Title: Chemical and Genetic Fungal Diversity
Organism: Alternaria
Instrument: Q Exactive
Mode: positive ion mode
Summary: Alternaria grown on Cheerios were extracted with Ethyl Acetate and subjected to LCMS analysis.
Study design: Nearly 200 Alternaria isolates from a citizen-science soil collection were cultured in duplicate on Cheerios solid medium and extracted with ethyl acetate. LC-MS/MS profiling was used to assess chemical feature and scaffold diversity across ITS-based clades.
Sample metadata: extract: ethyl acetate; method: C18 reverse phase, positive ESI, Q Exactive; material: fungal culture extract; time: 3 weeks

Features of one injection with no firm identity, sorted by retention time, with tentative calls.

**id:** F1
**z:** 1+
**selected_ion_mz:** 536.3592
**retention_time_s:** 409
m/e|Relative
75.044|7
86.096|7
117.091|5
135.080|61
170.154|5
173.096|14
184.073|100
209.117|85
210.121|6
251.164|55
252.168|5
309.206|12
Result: Fragments with one fitting formula: 135.080 C9H11O+, 117.091 C6H13O2+, 86.096 C5H12N+, 75.044 C3H7O2+. No formula scored well. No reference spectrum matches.

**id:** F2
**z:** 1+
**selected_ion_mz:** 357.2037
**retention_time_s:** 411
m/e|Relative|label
57.070|3|C4H9+
67.054|3|C5H7+
69.070|3|C5H9+
81.070|5|C6H9+
83.086|3|C6H11+
95.086|5|C7H11+
97.101|3|C7H13+
109.101|4|C8H13+
121.101|4|
135.117|3|C10H15+
214.108|5|
247.242|3|
265.253|3|
317.209|58|
325.177|8|C19H26NaO3+ loss of CH4O
339.288|2|
357.203|100|C20H30NaO4+ (precursor)
Result: C20H30NaO4+; most likely C20H30O4 as [M+Na]+. No structure assigned. (p = 0.88)

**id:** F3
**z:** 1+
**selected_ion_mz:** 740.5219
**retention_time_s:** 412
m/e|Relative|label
67.054|9|C5H7+
69.070|6|C5H9+
81.070|12|C6H9+
83.086|5|C6H11+
95.086|10|C7H11+
109.101|5|C8H13+
117.055|15|C5H9O3+
306.279|100|C20H36NO+
307.283|15|
337.274|31|C21H37O3+
338.277|5|
339.289|7|C21H39O3+
381.300|15|C23H41O4+
599.503|13|C39H67O4+
Result: Tentatively LNAPE 18:2/N-18:2, CCCCCC=CCC=CCCCCCCCC(=O)NCCOP(=O)(O)OCC(O)COC(=O)CCCCCCCC=CCC=CCCCCC or a related isomer (C41H74NO8P, [M+H]+). Class: Glycerophospholipids. (p = 0.60).
Structure candidates for C41H74NO8P [M+H]+, most likely first: LNAPE 18:2/N-18:2, CCCCCC=CCC=CCCCCCCCC(=O)NCCOP(=O)(O)OCC(O)COC(=O)CCCCCCCC=CCC=CCCCCC, p=0.60; something else, p=0.40

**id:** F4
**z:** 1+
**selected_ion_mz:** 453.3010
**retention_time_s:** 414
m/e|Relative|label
95.049|20|C6H7O+
97.065|37|C6H9O+
113.060|68|C6H9O2+
119.086|15|C9H11+
123.081|12|C8H11O+
145.101|11|C11H13+
157.086|15|C8H13O3+
159.117|13|C12H15+
197.133|11|C15H17+
251.180|13|C19H23+
269.190|80|C19H25O+
297.221|100|C21H29O+
298.225|14|
325.216|16|C22H29O2+
375.268|18|C27H35O+ loss of C2H6O3
393.279|70|C27H37O2+ loss of C2H4O2
394.282|13|
453.298|80|C29H41O4+ (precursor)
Result: Ion formula probably C29H41O4+. A better scan would help confirm this. (p = 0.55)

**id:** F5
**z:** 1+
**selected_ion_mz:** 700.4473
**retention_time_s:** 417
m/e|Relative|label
57.070|13|C4H9+
71.086|15|C5H11+
81.070|9|C6H9+
83.086|8|C6H11+
85.028|13|C4H5O2+
85.101|12|C6H13+
89.060|7|C4H9O2+
91.039|13|C3H7O3+
95.086|15|C7H11+
97.101|10|C7H13+
109.101|10|C8H13+
127.039|6|C6H7O3+
145.050|9|C6H9O4+
163.060|12|C6H11O5+
267.268|23|C18H35O+
341.305|100|C21H41O3+
342.308|13|
359.315|33|C21H43O4+
Result: Ion formula probably C33H66NO14+.

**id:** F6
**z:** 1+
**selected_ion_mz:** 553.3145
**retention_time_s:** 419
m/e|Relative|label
57.034|10|C3H5O+
57.070|8|C4H9+
67.054|9|C5H7+
69.070|13|C5H9+
81.070|14|C6H9+
83.086|14|C6H11+
95.086|15|C7H11+
97.101|10|C7H13+
107.086|6|C8H11+
109.101|10|C8H13+
117.055|92|C5H9O3+
121.101|10|
135.117|9|C10H15+
155.011|6|C3H8O5P+
339.289|100|C21H39O3+
340.292|13|
381.300|22|C23H41O4+
517.293|14|C26H46O8P+ loss of 2 H2O
Result: C26H50O10P+; most likely C26H49O10P as [M+H]+. No structure assigned. (p = 0.86)

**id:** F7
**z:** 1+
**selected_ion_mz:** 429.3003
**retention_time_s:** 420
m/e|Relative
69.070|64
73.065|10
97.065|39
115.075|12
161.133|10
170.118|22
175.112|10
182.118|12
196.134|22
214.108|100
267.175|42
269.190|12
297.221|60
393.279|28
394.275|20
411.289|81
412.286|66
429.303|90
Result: Losses from the precursor: H2O to 411.289, 2 H2O to 393.279. Fragments with one fitting formula: 170.118 C9H16NO2+, 161.133 C12H17+, 115.075 C6H11O2+, 97.065 C6H9O+, 73.065 C4H9O+, 69.070 C5H9+. No formula scored well. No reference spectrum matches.

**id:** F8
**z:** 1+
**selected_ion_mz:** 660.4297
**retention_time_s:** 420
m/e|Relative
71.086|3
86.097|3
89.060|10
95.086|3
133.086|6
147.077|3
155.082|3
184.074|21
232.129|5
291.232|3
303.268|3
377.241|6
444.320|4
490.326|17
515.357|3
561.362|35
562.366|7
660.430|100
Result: Fragments with one fitting formula: 155.082 C7H11N2O2+, 147.077 C5H11N2O3+, 133.086 C6H13O3+, 95.086 C7H11+, 89.060 C4H9O2+, 86.097 C5H12N+, 71.086 C5H11+. Possible markers: 133.086 (polyethylene glycol unit), 89.060 (polyethylene glycol unit). No formula scored well. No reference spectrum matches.

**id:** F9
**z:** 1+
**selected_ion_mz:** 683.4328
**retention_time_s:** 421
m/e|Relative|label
111.042|1|C4H8NaO2+
127.037|1|C4H8NaO3+
155.068|1|C6H12NaO3+
184.073|1|C9H12O4+•
199.094|1|C8H16NaO4+
215.089|1|C8H16NaO5+
243.121|1|C10H20NaO5+
271.151|1|C12H24NaO5+
287.147|1|C12H24NaO6+
331.173|1|C14H28NaO7+
419.225|1|C18H36NaO9+
536.357|1|
554.364|2|
555.368|1|
597.325|4|C29H50NaO11+ loss of C6H14
598.333|1|C29H51NaO11+•
637.401|1|
683.433|100|C35H64NaO11+ (precursor)
Result: Tentatively CCCCCCCCCc1ccc(OCCOCCOCCOCCOCCOCCOCCOCCOCCOCCO)cc1 or a related isomer (C35H64O11, [M+Na]+). This ion alone may not settle the call. (p = 0.51)

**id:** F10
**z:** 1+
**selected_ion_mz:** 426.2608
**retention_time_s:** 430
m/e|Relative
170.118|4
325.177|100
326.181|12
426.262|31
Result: Formula candidates: C19H41NO7P+ (76% of fragment height). The first would be C19H40NO7P as [M+H]+. Under C19H41NO7P+: peaks explained: 325.177 C14H30O6P+, 170.118 C9H16NO2+. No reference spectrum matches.

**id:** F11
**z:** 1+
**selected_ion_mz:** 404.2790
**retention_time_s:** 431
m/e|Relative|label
57.070|18|C4H9+
91.054|8|C7H7+
102.091|10|C5H12NO+
105.070|22|C8H9+
119.086|12|C9H11+
161.133|100|C12H17+
162.136|8|
189.128|21|C13H17O+
199.016|9|
243.174|27|C17H23O+
261.185|80|C17H25O2+
262.188|9|
285.185|27|C19H25O2+
302.211|62|C19H28NO2+
303.194|48|
304.199|6|
306.279|7|C20H36NO+ loss of C4H2O3
320.222|32|C19H30NO3+ loss of C5H8O
Result: Ion formula probably C24H38NO4+. This ion alone may not settle the call. (p = 0.53)

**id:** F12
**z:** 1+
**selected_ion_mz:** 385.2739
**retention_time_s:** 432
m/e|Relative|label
57.070|17|C4H9+
60.045|100|
81.070|35|C6H9+
95.086|30|C7H11+
107.086|16|C8H11+
109.101|35|C8H13+
120.058|76|C8H8O+•
123.117|45|C9H15+
130.123|40|
196.134|16|
214.107|24|
282.279|49|
285.185|43|C19H25O2+
300.290|67|
302.212|19|
311.294|20|
343.263|16|C23H35O2+ loss of C2H2O
368.352|34|
Result: Ion formula probably C25H37O3+. (p = 0.78)

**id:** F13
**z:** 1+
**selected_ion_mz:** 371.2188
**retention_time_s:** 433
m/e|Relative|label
57.070|5|C4H9+
69.034|2|C4H5O+
71.086|6|C5H11+
81.070|2|C6H9+
88.039|2|
95.086|3|C7H11+
101.060|4|C5H9O2+
109.101|2|C8H13+
111.044|4|C6H7O2+
121.065|2|C8H9O+
129.055|8|C6H9O3+
134.045|6|
135.044|2|C8H7O2+
147.065|10|C6H11O4+
196.097|2|
227.128|3|C12H19O4+
325.177|8|C19H26NaO3+ loss of C2H6O
371.219|100|C21H32NaO4+ (precursor)
Result: C21H32NaO4+; most likely C21H32O4 as [M+Na]+. No structure assigned. A better scan would help confirm this. (p = 0.71)

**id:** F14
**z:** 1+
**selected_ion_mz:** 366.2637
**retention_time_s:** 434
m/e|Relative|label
62.060|22|
67.054|7|C5H7+
69.070|6|C5H9+
81.070|13|C6H9+
83.086|6|C6H11+
86.060|100|
87.044|8|C4H7O2+
95.086|13|C7H11+
104.071|29|
109.101|10|C8H13+
161.133|7|C12H17+
168.102|8|C9H14NO2+
198.113|44|C10H16NO3+
199.116|12|
243.174|6|
306.279|7|
324.290|10|
325.177|23|
Result: Ion formula probably C21H36NO4+. This ion alone may not settle the call. (p = 0.66)

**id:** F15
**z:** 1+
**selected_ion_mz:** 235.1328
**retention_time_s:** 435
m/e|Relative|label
57.070|22|C4H9+
139.039|10|C7H7O3+ loss of C7H12
147.117|11|C11H15+ loss of C3H4O3
157.101|14|C12H13+ loss of C2H6O3
159.117|17|C12H15+ loss of C2H4O3
161.096|15|C11H13O+ loss of C3H6O2
163.148|10|C12H19+ loss of C2O3
175.075|22|C11H11O2+ loss of C3H8O
175.112|19|C12H15O+ loss of C2H4O2
179.107|36|C11H15O2+ loss of C3H4O
185.060|11|
185.096|11|C13H13O+ loss of CH6O2
189.091|22|C12H13O2+ loss of C2H6O
189.127|12|C13H17O+ loss of CH2O2
191.070|28|C11H11O3+ loss of C3H8
203.107|12|C13H15O2+ loss of CH4O
217.086|65|
235.133|100|C14H19O3+ (precursor)
Result: Ion formula C14H19O3+; adduct and structure open. (p = 0.99)

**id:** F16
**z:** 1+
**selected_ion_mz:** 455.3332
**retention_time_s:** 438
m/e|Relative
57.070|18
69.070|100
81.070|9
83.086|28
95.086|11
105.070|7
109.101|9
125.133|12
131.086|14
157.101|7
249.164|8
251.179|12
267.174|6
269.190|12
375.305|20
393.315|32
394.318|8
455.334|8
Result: Fragments with one fitting formula: 157.101 C12H13+, 131.086 C10H11+, 125.133 C9H17+, 109.101 C8H13+, 105.070 C8H9+, 95.086 C7H11+, 83.086 C6H11+, 81.070 C6H9+, 69.070 C5H9+, 57.070 C4H9+. Formula candidates: C30H47OS+ (96% of fragment height). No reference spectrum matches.

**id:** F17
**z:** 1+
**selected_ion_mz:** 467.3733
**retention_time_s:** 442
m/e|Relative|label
57.070|31|C4H9+
67.054|58|C5H7+
69.070|9|C5H9+
71.086|28|C5H11+
81.070|22|C6H9+
83.086|19|C6H11+
85.101|18|C6H13+
95.086|29|C7H11+
97.101|7|C7H13+
109.101|100|C8H13+
123.117|7|C9H15+
155.107|7|C9H15O2+
173.117|27|C9H17O3+
239.237|8|C16H31O+
325.177|68|
326.181|9|
426.262|32|
467.373|96|C28H51O5+ (precursor)
Result: Ion formula probably C28H51O5+.

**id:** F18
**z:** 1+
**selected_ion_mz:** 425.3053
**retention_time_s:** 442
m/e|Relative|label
57.070|13|C4H9+
69.070|58|C5H9+
71.049|20|C4H7O+
81.070|16|C6H9+
83.086|23|C6H11+
95.086|20|C7H11+
107.086|14|C8H11+
109.101|14|C8H13+
121.101|11|
123.117|11|C9H15+
189.091|13|C12H13O2+
214.108|19|
283.170|11|C19H23O2+
325.177|100|
389.284|14|C28H37O+ loss of 2 H2O
407.294|26|C28H39O2+ loss of H2O
408.252|11|
425.304|49|C28H41O3+ (precursor)
Result: Ion formula C28H41O3+; adduct and structure open. Class: Steroids and steroid derivatives. (p = 1.00)

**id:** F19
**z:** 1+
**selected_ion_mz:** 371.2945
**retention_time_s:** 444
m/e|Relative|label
81.070|51|C6H9+
95.086|65|C7H11+
107.086|46|C8H11+
109.101|52|C8H13+
121.101|46|
123.117|37|C9H15+
133.101|28|C10H13+
135.117|37|C10H15+
147.117|34|C11H15+
149.133|47|C11H17+
161.133|26|C12H17+
163.148|35|C12H19+
182.118|44|
187.148|27|C14H19+
200.128|52|
261.185|30|C17H25O2+
297.257|42|C22H33+ loss of C3H6O2
371.294|100|C25H39O2+ (precursor)
Result: Ion formula C25H39O2+; adduct and structure open. A better scan would help confirm this. (p = 0.97)

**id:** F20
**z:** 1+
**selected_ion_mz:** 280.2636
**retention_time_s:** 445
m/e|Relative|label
55.055|20|C4H7+
57.070|18|C4H9+
67.054|37|C5H7+
69.070|50|C5H9+
81.070|77|C6H9+
83.086|53|C6H11+
95.086|83|C7H11+
97.101|39|C7H13+
109.101|60|C8H13+
121.101|20|
123.117|33|C9H15+
133.101|22|C10H13+
135.117|20|C10H15+
147.117|19|C11H15+
149.132|19|C11H17+
245.226|53|C18H29+ loss of H2O + NH3
263.237|80|C18H31O+ loss of NH3
280.263|100|C18H34NO+ (precursor)
Result: Ion formula C18H34NO+; adduct and structure open. Class: Fatty Acyls. (p = 1.00)

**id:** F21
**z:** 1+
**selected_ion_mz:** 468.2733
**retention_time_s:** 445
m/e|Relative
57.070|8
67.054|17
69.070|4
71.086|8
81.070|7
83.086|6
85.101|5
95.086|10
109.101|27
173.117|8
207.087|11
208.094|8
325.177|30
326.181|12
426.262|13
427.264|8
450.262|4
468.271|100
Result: Losses from the precursor: H2O to 450.262. Fragments with one fitting formula: 173.117 C9H17O3+, 109.101 C8H13+, 95.086 C7H11+, 85.101 C6H13+, 83.086 C6H11+, 81.070 C6H9+, 71.086 C5H11+, 69.070 C5H9+, 67.054 C5H7+, 57.070 C4H9+. Formula candidates: C21H43NO8P+ (92% of fragment height). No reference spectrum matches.

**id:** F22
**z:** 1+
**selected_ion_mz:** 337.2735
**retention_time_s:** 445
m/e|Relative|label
55.055|16|C4H7+
57.034|13|C3H5O+
58.065|40|
67.054|38|C5H7+
69.070|31|C5H9+
76.076|51|
81.070|53|C6H9+
83.086|24|C6H11+
93.070|15|C7H9+
95.086|52|C7H11+
97.101|16|C7H13+
107.086|11|C8H11+
109.101|24|C8H13+
121.101|13|
123.117|14|C9H15+
133.101|10|C10H13+
240.967|9|
337.274|100|C21H37O3+ (precursor)
Result: Probably MG 18:2, C21H38O4, as [M+H-H2O]+. (p = 0.83)

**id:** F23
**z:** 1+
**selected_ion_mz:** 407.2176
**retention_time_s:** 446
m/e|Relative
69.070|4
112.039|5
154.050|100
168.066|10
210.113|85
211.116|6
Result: Formula candidates: C21H31N2O6+ (88% of fragment height). Under C21H31N2O6+: fragments: 210.113 C11H16NO3+, 168.066 C8H10NO3+, 154.050 C7H8NO3+, 112.039 C5H6NO2+, 69.070 C5H9+. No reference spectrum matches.

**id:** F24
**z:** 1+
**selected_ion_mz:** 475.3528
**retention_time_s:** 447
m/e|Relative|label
69.070|5|C5H9+
81.070|4|C6H9+
135.081|4|C9H11O+
161.132|7|C12H17+
170.118|17|C9H16NO2+
430.295|100|C26H40NO4+ loss of C2H7N
431.298|16|
439.284|4|
457.295|7|
Result: Ion formula probably C28H47N2O4+. (p = 0.63)

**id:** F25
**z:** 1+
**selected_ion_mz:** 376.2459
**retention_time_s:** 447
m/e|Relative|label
57.070|9|C4H9+
69.070|17|C5H9+
71.086|7|C5H11+
81.070|6|C6H9+
83.086|7|C6H11+
89.060|10|
95.086|5|C7H11+
109.101|5|C8H13+
133.086|4|
157.101|9|C12H13+
159.117|5|C12H15+
195.123|5|
249.164|6|C19H21+
250.170|4|
251.179|5|C19H23+
264.121|6|C12H19NNaO4+
316.225|6|C18H31NNaO2+ loss of C2H4O2
376.246|100|C20H35NNaO4+ (precursor)
Result: C20H35NNaO4+; most likely C20H35NO4 as [M+Na]+. No structure assigned. (p = 0.80)
